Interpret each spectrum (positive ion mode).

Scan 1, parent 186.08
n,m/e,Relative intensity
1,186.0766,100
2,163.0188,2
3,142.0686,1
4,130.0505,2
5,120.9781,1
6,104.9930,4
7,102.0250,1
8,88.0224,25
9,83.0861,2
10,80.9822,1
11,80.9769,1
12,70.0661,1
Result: Low-mass fragments fit 83.0861 C6H11+. It comes off at 673 s.

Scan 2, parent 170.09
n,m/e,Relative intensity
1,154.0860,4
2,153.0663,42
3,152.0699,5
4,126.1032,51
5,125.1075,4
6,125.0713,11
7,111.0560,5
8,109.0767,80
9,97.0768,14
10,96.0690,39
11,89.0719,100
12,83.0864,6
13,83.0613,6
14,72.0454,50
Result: Low-mass fragments fit 89.0719 C3H9N2O+, 72.0454 C3H6NO+. It comes off at 673 s.

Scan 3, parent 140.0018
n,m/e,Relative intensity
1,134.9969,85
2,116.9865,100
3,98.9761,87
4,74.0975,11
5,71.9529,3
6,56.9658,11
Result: Likely inorganic or metal-containing ion. Confidence 0.80. It comes off at 676 s.

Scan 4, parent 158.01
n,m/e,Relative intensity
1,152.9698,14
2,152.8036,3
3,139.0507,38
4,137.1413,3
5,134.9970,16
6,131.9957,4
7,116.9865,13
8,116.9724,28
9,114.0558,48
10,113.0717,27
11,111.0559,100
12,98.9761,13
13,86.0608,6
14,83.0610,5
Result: Likely inorganic or metal-containing ion. A better scan would help confirm this. Confidence 0.78. It comes off at 677 s.

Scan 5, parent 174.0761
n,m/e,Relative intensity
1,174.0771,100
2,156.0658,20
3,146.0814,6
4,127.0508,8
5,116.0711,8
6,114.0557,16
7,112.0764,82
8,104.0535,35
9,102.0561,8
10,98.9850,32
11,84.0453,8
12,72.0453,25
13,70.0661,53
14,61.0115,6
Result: Low-mass fragments fit 146.0814 C6H12NO3+, 127.0508 C5H7N2O2+, 116.0711 C5H10NO2+, 114.0557 C5H8NO2+, 112.0764 C6H10NO+, 102.0561 C4H8NO2+, 84.0453 C4H6NO+, 72.0453 C3H6NO+, 70.0661 C4H8N+. Possible markers: 70.0661 (proline immonium). It comes off at 677 s.

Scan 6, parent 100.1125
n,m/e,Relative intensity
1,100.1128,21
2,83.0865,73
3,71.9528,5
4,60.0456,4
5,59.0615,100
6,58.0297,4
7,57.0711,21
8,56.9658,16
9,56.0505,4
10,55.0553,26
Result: Low-mass fragments fit 83.0865 C6H11+, 55.0553 C4H7+. It comes off at 678 s.

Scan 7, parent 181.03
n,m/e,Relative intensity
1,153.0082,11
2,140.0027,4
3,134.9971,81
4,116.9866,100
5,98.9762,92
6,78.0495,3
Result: Reads as calcium adduct ion (CaC9H10Na+). Confidence 0.95. It comes off at 678 s.

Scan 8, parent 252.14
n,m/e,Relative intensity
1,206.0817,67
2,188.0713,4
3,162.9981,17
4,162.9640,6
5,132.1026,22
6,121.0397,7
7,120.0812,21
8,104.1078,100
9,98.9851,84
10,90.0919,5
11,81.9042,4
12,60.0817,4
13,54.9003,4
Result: Low-mass fragments fit 132.1026 C6H14NO2+, 120.0812 C8H10N+, 104.1078 C5H14NO+, 90.0919 C4H12NO+. Possible markers: 120.0812 (phenylalanine immonium), 104.1078 (choline). It comes off at 680 s.

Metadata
Sample origin: Paenibacillus_sp
Instrument: Q Exactive
Study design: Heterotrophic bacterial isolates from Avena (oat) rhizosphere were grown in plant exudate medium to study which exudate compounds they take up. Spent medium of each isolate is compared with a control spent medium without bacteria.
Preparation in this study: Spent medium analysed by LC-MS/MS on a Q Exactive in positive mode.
Material: spent medium
Method: Q Exactive, positive mode, LC-MS/MS
Treatment: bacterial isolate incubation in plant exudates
Strain: URHA0014
Project: Avena isolates exudates uptake
Accession: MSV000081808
